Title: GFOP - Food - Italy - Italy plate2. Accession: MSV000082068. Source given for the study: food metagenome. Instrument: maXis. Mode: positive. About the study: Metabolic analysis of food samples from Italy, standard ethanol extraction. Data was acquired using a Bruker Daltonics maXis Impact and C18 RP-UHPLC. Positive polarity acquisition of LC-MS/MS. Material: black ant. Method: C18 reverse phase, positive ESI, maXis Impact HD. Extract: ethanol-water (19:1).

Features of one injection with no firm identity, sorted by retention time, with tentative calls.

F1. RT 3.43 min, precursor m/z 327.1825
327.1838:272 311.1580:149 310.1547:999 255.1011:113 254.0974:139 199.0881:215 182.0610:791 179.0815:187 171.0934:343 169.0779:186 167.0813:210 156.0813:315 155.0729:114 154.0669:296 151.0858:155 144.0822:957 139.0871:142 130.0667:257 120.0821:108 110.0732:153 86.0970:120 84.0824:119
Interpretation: Fragments with one fitting formula: 156.0813 C11H10N+, 154.0669 C11H8N+, 144.0822 C10H10N+, 130.0667 C9H8N+, 120.0821 C8H10N+, 86.0970 C5H12N+. Commonly read as 130.0667 (indole methylene), though other structures fit.

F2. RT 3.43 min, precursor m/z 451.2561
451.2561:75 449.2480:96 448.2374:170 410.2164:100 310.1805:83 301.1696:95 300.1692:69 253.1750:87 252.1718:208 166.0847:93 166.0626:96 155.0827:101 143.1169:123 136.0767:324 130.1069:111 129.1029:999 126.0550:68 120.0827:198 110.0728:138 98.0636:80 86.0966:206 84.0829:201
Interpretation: Best ion formula, uncertain: C22H35N4O6+. Confidence 0.64.
Annotated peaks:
  86.0966 C5H12N+
  110.0728 C5H8N3+
  126.0550 C6H8NO2+
  129.1029 C6H13N2O+
  136.0767 C8H10NO+
  155.0827 C7H11N2O2+
  166.0626 C7H8N3O2+
  252.1718 C13H22N3O2+
  451.2561 precursor

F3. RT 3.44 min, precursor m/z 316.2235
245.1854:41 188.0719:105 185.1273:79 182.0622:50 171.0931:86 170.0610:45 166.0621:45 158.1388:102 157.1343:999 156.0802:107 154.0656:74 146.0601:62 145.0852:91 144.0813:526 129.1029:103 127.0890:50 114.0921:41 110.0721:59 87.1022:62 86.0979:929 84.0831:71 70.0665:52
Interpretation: Likely formula C15H29N3O4 ([M+H]+, ion C15H30N3O4+). This scan alone may not settle the call. Confidence 0.93.
Annotated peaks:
  70.0665 C4H8N+
  86.0979 C5H12N+
  110.0721 C5H8N3+
  114.0921 C6H12NO+
  129.1029 C6H13N2O+
  144.0813 C10H10N+
  146.0601 C9H8NO+
  154.0656 C11H8N+
  157.1343 C8H17N2O+
  166.0621 C7H8N3O2+
  170.0610 C11H8NO+
  171.0931 C11H11N2+
Candidates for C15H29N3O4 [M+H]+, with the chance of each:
  Leu-Ala-Leu, CC(C)CC(N)C(=O)NC(C)C(=O)NC(CC(C)C)C(=O)O 12%
  not listed 88%

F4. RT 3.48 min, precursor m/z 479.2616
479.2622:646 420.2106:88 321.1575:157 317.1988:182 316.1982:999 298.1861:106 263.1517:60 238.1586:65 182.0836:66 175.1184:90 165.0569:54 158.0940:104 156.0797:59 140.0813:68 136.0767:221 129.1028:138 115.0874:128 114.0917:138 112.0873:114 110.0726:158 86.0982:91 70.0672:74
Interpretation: Fragments with one fitting formula: 136.0767 C8H10NO+, 115.0874 C5H11N2O+, 112.0873 C5H10N3+. Commonly read as 136.0767 (tyrosine immonium), though other structures fit.

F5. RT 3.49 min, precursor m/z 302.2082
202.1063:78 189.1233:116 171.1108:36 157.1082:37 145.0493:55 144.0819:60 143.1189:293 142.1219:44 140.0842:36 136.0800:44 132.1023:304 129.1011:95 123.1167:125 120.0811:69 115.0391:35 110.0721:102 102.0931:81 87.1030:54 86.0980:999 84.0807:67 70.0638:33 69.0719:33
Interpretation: Fragments with one fitting formula: 143.1189 C7H15N2O+, 120.0811 C8H10N+, 110.0721 C5H8N3+, 84.0807 C5H10N+.

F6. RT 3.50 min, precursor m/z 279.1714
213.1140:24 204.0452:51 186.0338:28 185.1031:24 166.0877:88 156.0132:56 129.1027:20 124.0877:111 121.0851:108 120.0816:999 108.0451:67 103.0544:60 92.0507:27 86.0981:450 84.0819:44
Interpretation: Tentatively H-Leu-Phe-OH, CC(C)CC(N)C(=O)NC(Cc1ccccc1)C(=O)O or a related isomer (C15H22N2O3, [M+H]+). Likely class: Carboxylic acids and derivatives. Confidence 0.61.
Annotated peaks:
  84.0819 C5H10N+
  103.0544 C8H7+
  108.0451 C6H6NO+
  120.0816 C8H10N+
  166.0877 C9H12NO2+
Candidates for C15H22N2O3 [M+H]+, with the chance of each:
  H-Leu-Phe-OH, CC(C)CC(N)C(=O)NC(Cc1ccccc1)C(=O)O 10%
  H-Phe-Leu-OH, CC(C)CC(NC(=O)C(N)Cc1ccccc1)C(=O)O 6%
  H-Ile-Phe, CCC(C)C(N)C(=O)NC(Cc1ccccc1)C(=O)O 5%
  not listed 79%

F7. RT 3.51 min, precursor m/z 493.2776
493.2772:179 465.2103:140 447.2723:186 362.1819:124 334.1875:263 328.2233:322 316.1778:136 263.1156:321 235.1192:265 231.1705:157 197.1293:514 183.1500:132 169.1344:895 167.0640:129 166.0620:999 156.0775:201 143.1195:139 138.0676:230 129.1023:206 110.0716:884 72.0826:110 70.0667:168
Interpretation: Fragments with one fitting formula: 156.0775 C6H10N3O2+, 143.1195 C7H15N2O+, 110.0716 C5H8N3+. Commonly read as 110.0716 (histidine immonium), though other structures fit. Ranked ion formulas (unconfirmed): C23H37N6O6+ (score 0.11, explains 82%).

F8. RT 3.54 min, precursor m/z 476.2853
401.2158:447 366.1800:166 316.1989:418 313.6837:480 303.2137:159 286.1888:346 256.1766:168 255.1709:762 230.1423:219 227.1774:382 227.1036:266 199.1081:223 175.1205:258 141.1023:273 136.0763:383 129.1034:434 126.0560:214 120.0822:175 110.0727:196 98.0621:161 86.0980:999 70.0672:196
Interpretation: Fragments with one fitting formula: 129.1034 C6H13N2O+, 126.0560 C6H8NO2+, 120.0822 C8H10N+. Commonly read as 120.0822 (phenylalanine immonium), though other structures fit.

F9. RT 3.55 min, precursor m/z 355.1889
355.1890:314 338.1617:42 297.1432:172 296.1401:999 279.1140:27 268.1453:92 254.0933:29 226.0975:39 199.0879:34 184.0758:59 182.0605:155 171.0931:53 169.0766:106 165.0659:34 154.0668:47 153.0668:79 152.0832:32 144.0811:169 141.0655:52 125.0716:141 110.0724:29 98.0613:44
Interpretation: Tentatively NC(N)=NCCCC1NC(=O)C2Cc3c([nH]c4ccccc34)CN2C1=O or a related isomer (C18H22N6O2, [M+H]+). Likely class: Indoles and derivatives. Confidence 0.51.
Annotated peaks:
  98.0613 C5H8NO+
  125.0716 C6H9N2O+
  144.0811 C10H10N+
  153.0668 C7H9N2O2+
  154.0668 C11H8N+
  169.0766 C11H9N2+
  171.0931 C11H11N2+
  182.0605 C12H8NO+
  355.1890 precursor
Candidates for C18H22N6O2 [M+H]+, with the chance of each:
  NC(N)=NCCCC1NC(=O)C2Cc3c([nH]c4ccccc34)CN2C1=O 51%
  not listed 49%

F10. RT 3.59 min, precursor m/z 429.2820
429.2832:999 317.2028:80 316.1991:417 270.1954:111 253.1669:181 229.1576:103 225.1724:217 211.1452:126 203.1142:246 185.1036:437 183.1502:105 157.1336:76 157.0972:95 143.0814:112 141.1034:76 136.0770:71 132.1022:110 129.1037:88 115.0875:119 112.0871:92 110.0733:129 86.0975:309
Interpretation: Best ion formula, uncertain: C19H37N6O5+. This scan alone may not settle the call. Confidence 0.76.
Annotated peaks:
  86.0975 C5H12N+
  112.0871 C5H10N3+
  115.0875 C5H11N2O+
  129.1037 C6H13N2O+
  132.1022 C6H14NO2+
  136.0770 C8H10NO+
  141.1034 C7H13N2O+
  183.1502 C10H19N2O+
  211.1452 C11H19N2O2+
  225.1724 C11H21N4O+
  253.1669 C12H21N4O2+
  270.1954 C12H24N5O2+
  316.1991 C13H26N5O4+
  429.2832 precursor

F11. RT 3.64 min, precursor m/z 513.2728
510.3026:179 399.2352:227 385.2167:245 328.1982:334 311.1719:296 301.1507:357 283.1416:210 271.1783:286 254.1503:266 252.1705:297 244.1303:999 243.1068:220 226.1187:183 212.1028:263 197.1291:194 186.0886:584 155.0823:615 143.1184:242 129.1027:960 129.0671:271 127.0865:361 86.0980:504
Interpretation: Fragments with one fitting formula: 129.0671 C5H9N2O2+.

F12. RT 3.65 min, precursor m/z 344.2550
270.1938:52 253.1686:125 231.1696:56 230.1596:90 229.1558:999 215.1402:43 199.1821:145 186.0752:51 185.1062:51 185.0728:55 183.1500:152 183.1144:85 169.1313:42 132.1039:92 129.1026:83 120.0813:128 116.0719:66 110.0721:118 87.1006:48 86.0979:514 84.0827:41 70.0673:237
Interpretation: Likely formula C17H33N3O4 ([M+H]+, ion C17H34N3O4+). Confidence 0.93.
Annotated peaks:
  86.0979 C5H12N+
  110.0721 C5H8N3+
  116.0719 C5H10NO2+
  120.0813 C8H10N+
  129.1026 C6H13N2O+
  183.1144 C9H15N2O2+
  183.1500 C10H19N2O+
  199.1821 C11H23N2O+
  215.1402 C10H19N2O3+
  229.1558 C11H21N2O3+
  253.1686 C14H23NO3+•
Candidates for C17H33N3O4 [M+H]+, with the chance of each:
  Leu-Leu-Val, CC(C)CC(N)C(=O)NC(CC(C)C)C(=O)NC(C(=O)O)C(C)C 8%
  Ile-Leu-Val, CCC(C)C(N)C(=O)NC(CC(C)C)C(=O)NC(C(=O)O)C(C)C 4%
  not listed 88%

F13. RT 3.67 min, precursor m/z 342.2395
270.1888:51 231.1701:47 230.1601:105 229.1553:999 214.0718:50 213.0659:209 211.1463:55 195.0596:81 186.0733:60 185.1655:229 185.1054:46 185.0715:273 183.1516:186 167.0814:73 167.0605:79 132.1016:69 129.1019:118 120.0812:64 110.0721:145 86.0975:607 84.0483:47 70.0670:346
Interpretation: Fragments with one fitting formula: 120.0812 C8H10N+, 110.0721 C5H8N3+, 86.0975 C5H12N+. Commonly read as 86.0975 (leucine or isoleucine immonium), though other structures fit.

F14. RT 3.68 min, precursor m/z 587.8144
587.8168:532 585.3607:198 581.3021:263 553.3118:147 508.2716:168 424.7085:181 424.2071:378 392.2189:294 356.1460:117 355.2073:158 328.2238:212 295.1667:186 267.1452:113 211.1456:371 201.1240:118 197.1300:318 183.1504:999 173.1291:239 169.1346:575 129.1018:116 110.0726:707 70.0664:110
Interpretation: Fragments with one fitting formula: 70.0664 C4H8N+.

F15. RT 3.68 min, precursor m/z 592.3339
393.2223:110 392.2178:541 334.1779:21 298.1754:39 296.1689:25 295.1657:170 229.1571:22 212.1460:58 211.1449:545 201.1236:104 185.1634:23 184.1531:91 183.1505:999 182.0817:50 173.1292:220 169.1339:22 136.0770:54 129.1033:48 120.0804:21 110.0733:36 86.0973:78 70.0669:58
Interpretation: Tentatively CC(C)CC(N)C(=O)NC(Cc1ccc(O)cc1)C(=O)N1CCCC1C(=O)NC(CC(C)C)C(=O)NC(CO)C(=O)O or a related isomer (C29H45N5O8, [M+H]+). Likely class: Polypeptides. Confidence 0.52.
Annotated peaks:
  86.0973 C5H12N+
  129.1033 C6H13N2O+
  136.0770 C8H10NO+
  173.1292 C8H17N2O2+
  182.0817 C9H12NO3+
  183.1505 C10H19N2O+
  211.1449 C11H19N2O2+
  392.2178 C15H30N5O7+

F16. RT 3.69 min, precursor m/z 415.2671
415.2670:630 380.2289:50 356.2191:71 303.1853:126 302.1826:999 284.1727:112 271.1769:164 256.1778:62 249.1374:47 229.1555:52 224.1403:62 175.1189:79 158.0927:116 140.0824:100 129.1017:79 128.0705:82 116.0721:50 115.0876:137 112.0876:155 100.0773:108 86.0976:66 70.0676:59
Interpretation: Fragments with one fitting formula: 140.0824 C6H10N3O+, 115.0876 C5H11N2O+, 112.0876 C5H10N3+, 86.0976 C5H12N+.

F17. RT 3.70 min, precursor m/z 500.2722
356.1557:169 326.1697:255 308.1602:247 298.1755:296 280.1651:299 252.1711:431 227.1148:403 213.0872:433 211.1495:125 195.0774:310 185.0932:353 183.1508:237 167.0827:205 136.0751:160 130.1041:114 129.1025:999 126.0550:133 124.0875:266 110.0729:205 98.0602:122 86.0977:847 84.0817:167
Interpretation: Fragments with one fitting formula: 167.0827 C8H11N2O2+, 124.0875 C6H10N3+, 86.0977 C5H12N+, 84.0817 C5H10N+. Commonly read as 86.0977 (leucine or isoleucine immonium), 84.0817 (lysine or pipecolate immonium), though other structures fit.

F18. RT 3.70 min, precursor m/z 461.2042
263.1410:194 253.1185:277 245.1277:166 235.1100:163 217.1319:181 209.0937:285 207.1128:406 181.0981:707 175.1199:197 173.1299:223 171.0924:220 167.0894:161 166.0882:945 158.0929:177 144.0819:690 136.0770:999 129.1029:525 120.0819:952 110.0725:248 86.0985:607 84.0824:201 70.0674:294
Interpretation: Best ion formula, uncertain: C22H29N4O7+. Confidence 0.51.
Annotated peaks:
  84.0824 C5H10N+
  110.0725 C5H8N3+
  120.0819 C8H10N+
  129.1029 C6H13N2O+
  136.0770 C8H10NO+
  144.0819 C10H10N+
  158.0929 C6H12N3O2+
  166.0882 C9H12NO2+
  171.0924 C11H11N2+
  173.1299 C8H17N2O2+
  175.1199 C6H15N4O2+
  181.0981 C9H13N2O2+
  209.0937 C10H13N2O3+
  217.1319 C8H17N4O3+
  235.1100 C12H15N2O3+
  263.1410 C14H19N2O3+

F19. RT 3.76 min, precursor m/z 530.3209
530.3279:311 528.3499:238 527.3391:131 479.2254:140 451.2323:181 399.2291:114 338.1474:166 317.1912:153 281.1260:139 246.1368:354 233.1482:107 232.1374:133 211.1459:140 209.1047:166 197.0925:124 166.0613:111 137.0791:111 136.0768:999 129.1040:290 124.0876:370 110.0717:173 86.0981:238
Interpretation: Fragments with one fitting formula: 136.0768 C8H10NO+, 129.1040 C6H13N2O+, 124.0876 C6H10N3+, 110.0717 C5H8N3+. Commonly read as 136.0768 (tyrosine immonium), 110.0717 (histidine immonium), though other structures fit.

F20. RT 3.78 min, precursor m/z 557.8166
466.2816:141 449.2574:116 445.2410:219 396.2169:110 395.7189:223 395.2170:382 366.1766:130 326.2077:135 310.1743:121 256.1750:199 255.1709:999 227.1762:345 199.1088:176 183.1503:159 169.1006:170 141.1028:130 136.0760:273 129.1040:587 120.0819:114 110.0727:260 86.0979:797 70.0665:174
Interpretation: Fragments with one fitting formula: 129.1040 C6H13N2O+, 120.0819 C8H10N+, 86.0979 C5H12N+. Commonly read as 86.0979 (leucine or isoleucine immonium), though other structures fit.

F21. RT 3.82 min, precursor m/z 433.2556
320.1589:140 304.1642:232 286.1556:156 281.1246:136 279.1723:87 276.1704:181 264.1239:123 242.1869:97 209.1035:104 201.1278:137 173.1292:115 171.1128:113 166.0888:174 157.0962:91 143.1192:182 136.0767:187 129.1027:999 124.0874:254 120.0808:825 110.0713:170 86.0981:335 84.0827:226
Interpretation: Fragments with one fitting formula: 143.1192 C7H15N2O+, 136.0767 C8H10NO+, 124.0874 C6H10N3+, 120.0808 C8H10N+, 110.0713 C5H8N3+. Commonly read as 136.0767 (tyrosine immonium), 120.0808 (phenylalanine immonium), 110.0713 (histidine immonium), though other structures fit.

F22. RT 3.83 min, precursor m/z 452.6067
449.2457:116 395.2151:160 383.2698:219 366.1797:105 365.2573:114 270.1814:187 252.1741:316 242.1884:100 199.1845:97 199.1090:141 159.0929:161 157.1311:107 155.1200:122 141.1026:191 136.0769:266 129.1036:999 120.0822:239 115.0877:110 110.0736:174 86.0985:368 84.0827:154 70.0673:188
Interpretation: Fragments with one fitting formula: 159.0929 C10H11N2+, 136.0769 C8H10NO+, 129.1036 C6H13N2O+, 120.0822 C8H10N+, 115.0877 C5H11N2O+. Commonly read as 159.0929 (tryptophan immonium), 136.0769 (tyrosine immonium), 120.0822 (phenylalanine immonium), though other structures fit.
